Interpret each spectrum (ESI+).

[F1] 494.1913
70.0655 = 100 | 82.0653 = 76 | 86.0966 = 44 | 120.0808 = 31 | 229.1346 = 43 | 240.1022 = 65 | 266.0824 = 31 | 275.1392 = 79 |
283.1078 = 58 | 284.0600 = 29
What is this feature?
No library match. No confident formula. Low-mass fragments fit 120.0808 C8H10N+, 86.0966 C5H12N+, 82.0653 C5H8N+, 70.0655 C4H8N+. Eluted at 4.0 min.

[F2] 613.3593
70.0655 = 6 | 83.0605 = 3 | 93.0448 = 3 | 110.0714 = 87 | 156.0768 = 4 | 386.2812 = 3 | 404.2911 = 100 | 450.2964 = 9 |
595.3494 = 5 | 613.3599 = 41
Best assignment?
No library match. Ranked ion formulas (unconfirmed): C33H49N4O7+ 0.31. Low-mass fragments fit 110.0714 C5H8N3+, 70.0655 C4H8N+. Eluted at 4.0 min.

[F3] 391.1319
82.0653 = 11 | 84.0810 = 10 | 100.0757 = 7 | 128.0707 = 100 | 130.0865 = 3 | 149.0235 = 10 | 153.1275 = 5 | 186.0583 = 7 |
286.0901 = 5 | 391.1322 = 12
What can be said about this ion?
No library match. Ranked ion formulas (unconfirmed): C19H23N2O5S+ 0.60. If right, neutral C19H22N2O5S, [M+H]+. If C19H23N2O5S+: peaks explained: 286.0901 C16H16NO2S+, 186.0583 C8H12NO2S+, 153.1275 C10H17O+, 149.0235 C8H5O3+, 128.0707 C6H10NO2+, 100.0757 C5H10NO+, 84.0810 C5H10N+, 82.0653 C5H8N+. Eluted at 4.1 min.

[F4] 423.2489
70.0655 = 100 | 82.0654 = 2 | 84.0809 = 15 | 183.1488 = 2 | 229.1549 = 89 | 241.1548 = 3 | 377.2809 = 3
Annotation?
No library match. Ranked ion formulas (unconfirmed): C22H35N2O6+ 0.76. If C22H35N2O6+: assigned ions: 229.1549 C11H21N2O3+, 84.0809 C5H10N+, 70.0655 C4H8N+. Eluted at 4.1 min.

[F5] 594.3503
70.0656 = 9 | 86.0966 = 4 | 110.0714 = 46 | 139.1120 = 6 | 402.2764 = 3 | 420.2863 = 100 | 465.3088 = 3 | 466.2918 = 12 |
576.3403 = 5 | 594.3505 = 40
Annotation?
Likely formula C29H47N5O8 ([M+H]+, ion C29H48N5O8+). Eluted at 3.7 min.
Assigned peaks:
  594.3505 C29H48N5O8+ (precursor)
  576.3403 C29H46N5O7+
  466.2918 C24H40N3O6+
  420.2863 C23H38N3O4+
  139.1120 C9H15O+
  110.0714 C5H8N3+
  70.0656 C4H8N+

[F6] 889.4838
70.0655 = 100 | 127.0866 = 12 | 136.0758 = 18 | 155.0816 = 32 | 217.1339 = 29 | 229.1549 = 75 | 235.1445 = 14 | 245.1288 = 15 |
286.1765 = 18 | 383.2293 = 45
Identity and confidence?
[M+H]+ of C46H64N8O10; a weak lead is CCC(C)C(NC(=O)C1CCCN1C(=O)CNC(=O)C1CCCN1C(=O)C(Cc1ccccc1)NC(=O)C1CCCN1C(=O)C(Cc1ccc(O)cc1)NC(=O)C(N)C(C)C)C(=O)O or something close to it. Likely class: Carboxylic acids and derivatives. Eluted at 3.7 min.
Chance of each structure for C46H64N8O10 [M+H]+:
  CCC(C)C(NC(=O)C1CCCN1C(=O)CNC(=O)C1CCCN1C(=O)C(Cc1ccccc1)NC(=O)C1CCCN1C(=O)C(Cc1ccc(O)cc1)NC(=O)C(N)C(C)C)C(=O)O, p=23%
  CCC(C)C(NC(=O)C1CCCN1C(=O)CNC(=O)C1CCCN1C(=O)C(Cc1ccccc1)NC(=O)C1CCCN1C(=O)C(NC(=O)C(N)Cc1ccc(O)cc1)C(C)C)C(=O)O (in silico), p=3%
  none of these, p=74%
Assigned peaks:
  286.1765 C13H24N3O4+
  245.1288 C14H17N2O2+
  235.1445 C13H19N2O2+
  229.1549 C11H21N2O3+
  217.1339 C13H17N2O+
  155.0816 C7H11N2O2+
  136.0758 C8H10NO+
  127.0866 C6H11N2O+
  70.0655 C4H8N+

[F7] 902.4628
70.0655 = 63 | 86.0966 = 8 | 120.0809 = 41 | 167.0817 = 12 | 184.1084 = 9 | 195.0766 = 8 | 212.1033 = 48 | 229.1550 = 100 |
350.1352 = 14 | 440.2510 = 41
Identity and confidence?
[M+H]+ of C42H63N9O13; a weak lead is CCC(C)C(NC(=O)C1CCCN1C(=O)C(CC(N)=O)NC(=O)C1CCCN1C(=O)C(NC(=O)C(CC(=O)O)NC(=O)C(CO)NC(=O)C(N)Cc1ccccc1)C(C)CC)C(=O)O or something close to it. Eluted at 3.3 min.
Chance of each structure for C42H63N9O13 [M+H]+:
  CCC(C)C(NC(=O)C1CCCN1C(=O)C(CC(N)=O)NC(=O)C1CCCN1C(=O)C(NC(=O)C(CC(=O)O)NC(=O)C(CO)NC(=O)C(N)Cc1ccccc1)C(C)CC)C(=O)O, p=28%
  CCC(C)C(NC(=O)C(CC(=O)O)NC(=O)C(CO)NC(=O)C(N)Cc1ccccc1)C(=O)N1CCCC1C(=O)NC(CC(N)=O)C(=O)N1CCCC1C(=O)NC(CC(C)C)C(=O)O (in silico), p=3%
  none of these, p=69%
Assigned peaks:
  229.1550 C11H21N2O3+
  212.1033 C9H14N3O3+
  195.0766 C9H11N2O3+
  184.1084 C8H14N3O2+
  167.0817 C8H11N2O2+
  120.0809 C8H10N+
  86.0966 C5H12N+
  70.0655 C4H8N+

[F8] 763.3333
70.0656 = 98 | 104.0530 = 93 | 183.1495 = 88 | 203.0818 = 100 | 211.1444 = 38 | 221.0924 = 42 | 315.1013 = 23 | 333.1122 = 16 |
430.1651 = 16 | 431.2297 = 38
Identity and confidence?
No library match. No confident formula. Low-mass fragments fit 70.0656 C4H8N+. Eluted at 3.5 min.

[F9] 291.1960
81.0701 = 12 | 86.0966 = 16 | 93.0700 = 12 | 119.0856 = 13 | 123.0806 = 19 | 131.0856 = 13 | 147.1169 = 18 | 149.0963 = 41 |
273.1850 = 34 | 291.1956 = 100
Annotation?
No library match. No confident formula. Neutral losses: H2O to 273.1850. Low-mass fragments fit 149.0963 C10H13O+, 147.1169 C11H15+, 131.0856 C10H11+, 123.0806 C8H11O+, 119.0856 C9H11+, 93.0700 C7H9+, 86.0966 C5H12N+, 81.0701 C6H9+. Eluted at 3.9 min.

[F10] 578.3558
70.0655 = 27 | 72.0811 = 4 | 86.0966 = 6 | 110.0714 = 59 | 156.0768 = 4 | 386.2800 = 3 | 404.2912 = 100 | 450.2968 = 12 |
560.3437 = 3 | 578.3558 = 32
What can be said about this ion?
Ion formula probably C29H48N5O7+. Eluted at 3.8 min.
Assigned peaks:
  578.3558 C29H48N5O7+ (precursor)
  450.2968 C24H40N3O5+
  404.2912 C23H38N3O3+
  110.0714 C5H8N3+
  86.0966 C5H12N+
  70.0655 C4H8N+

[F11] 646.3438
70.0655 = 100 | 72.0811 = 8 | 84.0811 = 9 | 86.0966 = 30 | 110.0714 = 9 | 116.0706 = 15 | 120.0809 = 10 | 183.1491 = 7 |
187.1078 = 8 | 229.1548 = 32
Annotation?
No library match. No confident formula. Low-mass fragments fit 120.0809 C8H10N+, 116.0706 C5H10NO2+, 110.0714 C5H8N3+, 86.0966 C5H12N+, 84.0811 C5H10N+, 72.0811 C4H10N+, 70.0655 C4H8N+. Eluted at 3.8 min.

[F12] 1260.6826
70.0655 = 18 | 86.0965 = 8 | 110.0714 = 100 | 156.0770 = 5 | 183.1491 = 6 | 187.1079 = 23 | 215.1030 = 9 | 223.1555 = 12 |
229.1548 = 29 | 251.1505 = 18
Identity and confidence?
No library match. No confident formula. Low-mass fragments fit 156.0770 C6H10N3O2+, 110.0714 C5H8N3+, 86.0965 C5H12N+, 70.0655 C4H8N+. Eluted at 4.0 min.

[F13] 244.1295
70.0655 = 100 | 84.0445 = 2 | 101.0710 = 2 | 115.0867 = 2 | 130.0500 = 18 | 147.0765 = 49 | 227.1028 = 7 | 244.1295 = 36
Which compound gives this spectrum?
Likely Pro-Gln, NC(=O)CCC(NC(=O)C1CCCN1)C(=O)O or a close isomer (C10H17N3O4, [M+H]+). Likely class: Carboxylic acids and derivatives. Eluted at 3.7 min.
Chance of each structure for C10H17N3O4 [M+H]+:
  Pro-Gln, NC(=O)CCC(NC(=O)C1CCCN1)C(=O)O, p=84%
  none of these, p=16%
Assigned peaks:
  244.1295 C10H18N3O4+ (precursor)
  227.1028 C10H15N2O4+
  147.0765 C5H11N2O3+
  130.0500 C5H8NO3+
  70.0655 C4H8N+

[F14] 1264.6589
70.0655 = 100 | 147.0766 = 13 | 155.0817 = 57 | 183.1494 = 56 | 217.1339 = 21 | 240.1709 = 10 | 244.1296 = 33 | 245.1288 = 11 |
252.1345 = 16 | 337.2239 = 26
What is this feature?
Ion formula probably C60H90N13O17+. Eluted at 3.4 min.
Assigned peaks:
  337.2239 C17H29N4O3+
  252.1345 C12H18N3O3+
  245.1288 C14H17N2O2+
  244.1296 C10H18N3O4+
  240.1709 C12H22N3O2+
  217.1339 C13H17N2O+
  183.1494 C10H19N2O+
  155.0817 C7H11N2O2+
  147.0766 C5H11N2O3+
  70.0655 C4H8N+

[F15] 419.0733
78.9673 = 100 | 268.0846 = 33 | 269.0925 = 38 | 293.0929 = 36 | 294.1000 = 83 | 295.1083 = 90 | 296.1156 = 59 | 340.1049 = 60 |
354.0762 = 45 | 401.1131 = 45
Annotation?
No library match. Ranked ion formulas (unconfirmed): C19H19N2O5S2+ 0.49. Eluted at 4.2 min.

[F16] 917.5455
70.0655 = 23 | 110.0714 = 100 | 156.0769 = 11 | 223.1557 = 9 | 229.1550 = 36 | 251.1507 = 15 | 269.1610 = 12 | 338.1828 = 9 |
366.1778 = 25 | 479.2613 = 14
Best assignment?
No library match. No confident formula. Low-mass fragments fit 156.0769 C6H10N3O2+, 110.0714 C5H8N3+, 70.0655 C4H8N+. Eluted at 4.0 min.

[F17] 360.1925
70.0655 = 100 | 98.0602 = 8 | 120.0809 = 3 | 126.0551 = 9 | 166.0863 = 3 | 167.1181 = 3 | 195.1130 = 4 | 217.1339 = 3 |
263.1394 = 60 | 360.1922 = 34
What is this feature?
[M+H]+ of C19H25N3O4; a weak lead is Pro-Pro-Phe, O=C(O)C(Cc1ccccc1)NC(=O)C1CCCN1C(=O)C1CCCN1 or something close to it. Eluted at 3.3 min.
Chance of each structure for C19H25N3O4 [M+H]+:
  Pro-Pro-Phe, O=C(O)C(Cc1ccccc1)NC(=O)C1CCCN1C(=O)C1CCCN1, p=46%
  Pro-Phe-Pro, O=C(NC(Cc1ccccc1)C(=O)N1CCCC1C(=O)O)C1CCCN1, p=4%
  none of these, p=50%
Assigned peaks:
  360.1922 C19H26N3O4+ (precursor)
  263.1394 C14H19N2O3+
  195.1130 C10H15N2O2+
  126.0551 C6H8NO2+
  98.0602 C5H8NO+
  70.0655 C4H8N+

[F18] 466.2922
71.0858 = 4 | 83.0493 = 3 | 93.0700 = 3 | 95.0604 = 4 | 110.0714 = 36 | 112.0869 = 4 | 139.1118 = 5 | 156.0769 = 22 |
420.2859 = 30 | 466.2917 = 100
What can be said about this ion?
Ion formula probably C24H40N3O6+. Eluted at 3.9 min.
Assigned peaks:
  466.2917 C24H40N3O6+ (precursor)
  420.2859 C23H38N3O4+
  156.0769 C6H10N3O2+
  139.1118 C9H15O+
  112.0869 C5H10N3+
  110.0714 C5H8N3+
  95.0604 C5H7N2+
  93.0700 C7H9+
  83.0493 C5H7O+
  71.0858 C5H11+

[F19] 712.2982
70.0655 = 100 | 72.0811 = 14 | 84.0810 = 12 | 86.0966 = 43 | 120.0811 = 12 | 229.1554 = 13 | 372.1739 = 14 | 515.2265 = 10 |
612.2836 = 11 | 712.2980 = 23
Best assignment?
Likely formula C33H47N5O9S ([M+Na]+, ion C33H47N5NaO9S+). Likely class: Polypeptides. Another ion of the same compound would help confirm this. Eluted at 3.9 min.
Assigned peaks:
  712.2980 C33H47N5NaO9S+ (precursor)
  229.1554 C11H21N2O3+
  120.0811 C8H10N+
  86.0966 C5H12N+
  84.0810 C5H10N+
  72.0811 C4H10N+
  70.0655 C4H8N+

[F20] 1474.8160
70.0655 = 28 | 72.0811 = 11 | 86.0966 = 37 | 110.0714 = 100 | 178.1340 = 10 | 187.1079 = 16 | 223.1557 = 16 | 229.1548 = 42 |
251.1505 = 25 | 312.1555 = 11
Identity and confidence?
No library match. No confident formula. Low-mass fragments fit 110.0714 C5H8N3+, 86.0966 C5H12N+, 72.0811 C4H10N+, 70.0655 C4H8N+. Eluted at 4.1 min.

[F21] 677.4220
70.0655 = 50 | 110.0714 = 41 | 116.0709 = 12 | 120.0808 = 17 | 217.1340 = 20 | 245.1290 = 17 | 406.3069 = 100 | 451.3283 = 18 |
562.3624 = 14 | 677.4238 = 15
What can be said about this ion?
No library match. No confident formula. Low-mass fragments fit 120.0808 C8H10N+, 116.0709 C5H10NO2+, 110.0714 C5H8N3+, 70.0655 C4H8N+. Eluted at 4.1 min.

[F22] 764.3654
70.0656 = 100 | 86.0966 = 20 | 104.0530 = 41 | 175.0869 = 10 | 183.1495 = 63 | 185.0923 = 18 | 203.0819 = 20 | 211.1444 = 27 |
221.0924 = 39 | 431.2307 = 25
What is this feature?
Ion formula probably C35H54N7O10S+. The call may need more than this one scan. Eluted at 3.5 min.
Assigned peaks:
  221.0924 C11H13N2O3+
  211.1444 C11H19N2O2+
  203.0819 C11H11N2O2+
  185.0923 C8H13N2O3+
  183.1495 C10H19N2O+
  175.0869 C10H11N2O+
  104.0530 C4H10NS+
  86.0966 C5H12N+
  70.0656 C4H8N+

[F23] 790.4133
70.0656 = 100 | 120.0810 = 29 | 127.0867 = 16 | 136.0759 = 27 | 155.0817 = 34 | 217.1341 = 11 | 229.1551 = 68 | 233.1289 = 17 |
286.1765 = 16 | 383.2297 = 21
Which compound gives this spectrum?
[M+H]+ of C41H55N7O9; a weak lead is CCC(C)C(NC(=O)C1CCCN1C(=O)CNC(=O)C1CCCN1C(=O)C(Cc1ccccc1)NC(=O)C1CCCN1C(=O)C(N)Cc1ccc(O)cc1)C(=O)O or something close to it. Eluted at 3.6 min.
Chance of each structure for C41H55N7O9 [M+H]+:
  CCC(C)C(NC(=O)C1CCCN1C(=O)CNC(=O)C1CCCN1C(=O)C(Cc1ccccc1)NC(=O)C1CCCN1C(=O)C(N)Cc1ccc(O)cc1)C(=O)O, p=70%
  CC(C)CC(NC(=O)C1CCCN1C(=O)CNC(=O)C1CCCN1C(=O)C(Cc1ccccc1)NC(=O)C1CCCN1C(=O)C(N)Cc1ccc(O)cc1)C(=O)O (in silico), p=3%
  none of these, p=27%
Assigned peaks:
  383.2297 C18H31N4O5+
  286.1765 C13H24N3O4+
  233.1289 C13H17N2O2+
  229.1551 C11H21N2O3+
  217.1341 C13H17N2O+
  155.0817 C7H11N2O2+
  136.0759 C8H10NO+
  127.0867 C6H11N2O+
  120.0810 C8H10N+
  70.0656 C4H8N+

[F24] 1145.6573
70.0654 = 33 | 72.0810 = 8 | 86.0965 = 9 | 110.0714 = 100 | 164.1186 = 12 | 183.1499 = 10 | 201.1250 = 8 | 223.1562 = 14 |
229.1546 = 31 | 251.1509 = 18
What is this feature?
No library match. No confident formula. Low-mass fragments fit 164.1186 C9H14N3+, 110.0714 C5H8N3+, 86.0965 C5H12N+, 72.0810 C4H10N+, 70.0654 C4H8N+. Eluted at 4.0 min.

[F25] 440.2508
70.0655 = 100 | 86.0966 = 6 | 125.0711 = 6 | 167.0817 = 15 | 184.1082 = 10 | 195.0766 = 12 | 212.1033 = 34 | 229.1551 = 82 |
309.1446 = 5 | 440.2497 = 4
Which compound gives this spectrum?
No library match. Ranked ion formulas (unconfirmed): C20H34N5O6+ 0.36. Low-mass fragments fit 167.0817 C8H11N2O2+, 125.0711 C6H9N2O+, 86.0966 C5H12N+, 70.0655 C4H8N+. Eluted at 3.3 min.

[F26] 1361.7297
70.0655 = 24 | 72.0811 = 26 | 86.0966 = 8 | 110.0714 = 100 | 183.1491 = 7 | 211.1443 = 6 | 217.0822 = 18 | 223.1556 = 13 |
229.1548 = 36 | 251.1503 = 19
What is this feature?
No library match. No confident formula. Low-mass fragments fit 110.0714 C5H8N3+, 86.0966 C5H12N+, 72.0811 C4H10N+, 70.0655 C4H8N+. Eluted at 4.0 min.

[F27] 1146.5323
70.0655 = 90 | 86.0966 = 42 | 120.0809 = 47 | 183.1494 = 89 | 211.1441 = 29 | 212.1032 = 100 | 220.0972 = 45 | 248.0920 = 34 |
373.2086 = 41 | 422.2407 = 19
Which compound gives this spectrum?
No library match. No confident formula. Low-mass fragments fit 120.0809 C8H10N+, 86.0966 C5H12N+, 70.0655 C4H8N+. Eluted at 3.8 min.

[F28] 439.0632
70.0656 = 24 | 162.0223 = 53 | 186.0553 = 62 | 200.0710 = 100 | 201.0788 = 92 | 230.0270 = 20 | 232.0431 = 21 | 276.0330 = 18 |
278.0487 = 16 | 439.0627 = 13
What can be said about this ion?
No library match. Ranked ion formulas (unconfirmed): C18H19N2O7S2+ 0.78. If right, neutral C18H18N2O7S2, [M+H]+. If C18H19N2O7S2+: fragment formulas: 278.0487 C13H12NO4S+, 276.0330 C13H10NO4S+, 232.0431 C12H10NO2S+, 230.0270 C12H8NO2S+, 200.0710 C12H10NO2+, 186.0553 C11H8NO2+, 162.0223 C5H8NO3S+, 70.0656 C4H8N+. Eluted at 3.6 min.

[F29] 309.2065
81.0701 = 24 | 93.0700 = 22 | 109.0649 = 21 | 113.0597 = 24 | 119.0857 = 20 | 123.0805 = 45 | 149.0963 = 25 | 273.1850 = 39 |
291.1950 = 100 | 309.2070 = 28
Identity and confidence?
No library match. No confident formula. Neutral losses: H2O to 291.1950, 2 H2O to 273.1850. Low-mass fragments fit 149.0963 C10H13O+, 123.0805 C8H11O+, 119.0857 C9H11+, 113.0597 C6H9O2+, 109.0649 C7H9O+, 93.0700 C7H9+, 81.0701 C6H9+. Eluted at 3.9 min.

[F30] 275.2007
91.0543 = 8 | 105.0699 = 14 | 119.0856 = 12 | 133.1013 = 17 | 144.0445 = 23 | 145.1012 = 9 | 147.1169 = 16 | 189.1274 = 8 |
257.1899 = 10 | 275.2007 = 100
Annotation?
The ion is C18H27O2+. Likely class: Fatty Acyls. Eluted at 4.2 min.
Assigned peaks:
  275.2007 C18H27O2+ (precursor)
  257.1899 C18H25O+
  189.1274 C13H17O+
  147.1169 C11H15+
  145.1012 C11H13+
  133.1013 C10H13+
  119.0856 C9H11+
  105.0699 C8H9+
  91.0543 C7H7+

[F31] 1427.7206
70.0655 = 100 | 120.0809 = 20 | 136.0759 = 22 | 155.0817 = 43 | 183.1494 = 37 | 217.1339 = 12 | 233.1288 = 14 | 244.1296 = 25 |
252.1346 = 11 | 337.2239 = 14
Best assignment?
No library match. No confident formula. Low-mass fragments fit 155.0817 C7H11N2O2+, 136.0759 C8H10NO+, 120.0809 C8H10N+, 70.0655 C4H8N+. Eluted at 3.6 min.

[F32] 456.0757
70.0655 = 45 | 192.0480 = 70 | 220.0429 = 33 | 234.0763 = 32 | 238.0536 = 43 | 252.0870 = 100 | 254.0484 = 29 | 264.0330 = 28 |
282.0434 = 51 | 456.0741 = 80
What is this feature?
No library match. Ranked ion formulas (unconfirmed): C14H24N3O8P2S+ 0.16. Low-mass fragments fit 70.0655 C4H8N+. Eluted at 3.9 min.

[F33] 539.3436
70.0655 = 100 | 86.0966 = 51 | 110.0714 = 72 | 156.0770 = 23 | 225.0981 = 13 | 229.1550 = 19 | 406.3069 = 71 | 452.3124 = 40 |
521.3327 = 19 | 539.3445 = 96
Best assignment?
Ion formula probably C27H47N4O7+. Eluted at 4.0 min.
Assigned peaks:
  539.3445 C27H47N4O7+ (precursor)
  521.3327 C27H45N4O6+
  452.3124 C24H42N3O5+
  406.3069 C23H40N3O3+
  229.1550 C11H21N2O3+
  225.0981 C9H13N4O3+
  156.0770 C6H10N3O2+
  110.0714 C5H8N3+
  86.0966 C5H12N+
  70.0655 C4H8N+

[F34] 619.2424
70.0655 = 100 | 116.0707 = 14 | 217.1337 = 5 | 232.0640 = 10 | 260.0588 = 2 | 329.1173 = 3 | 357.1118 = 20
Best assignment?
Likely formula C29H38N4O9S ([M+H]+, ion C29H39N4O9S+). Eluted at 4.0 min.
Assigned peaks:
  357.1118 C15H21N2O6S+
  232.0640 C9H14NO4S+
  217.1337 C13H17N2O+
  116.0707 C5H10NO2+
  70.0655 C4H8N+

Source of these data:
Study organism: Bacteria
Instrument: Q Exactive
Sample metadata: treatment: iron added; strain: JB182
Project: Cheese culture extracts 20190516
